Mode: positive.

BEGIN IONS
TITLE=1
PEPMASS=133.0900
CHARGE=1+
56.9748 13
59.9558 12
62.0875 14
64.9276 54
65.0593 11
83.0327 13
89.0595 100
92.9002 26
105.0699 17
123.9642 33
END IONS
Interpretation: Small ions: 105.0699 C8H9+. No confident formula. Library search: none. RT = 9.5 min

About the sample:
Organism: Homo sapiens
Mass spectrometer: Q Exactive
Study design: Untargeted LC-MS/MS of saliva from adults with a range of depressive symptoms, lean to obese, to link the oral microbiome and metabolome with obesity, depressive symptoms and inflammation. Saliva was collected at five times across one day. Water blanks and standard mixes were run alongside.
Sample metadata: material: saliva; extract: 80% methanol; time: 10:00 h
Dataset: SEED - Saliva Dataset
Accession: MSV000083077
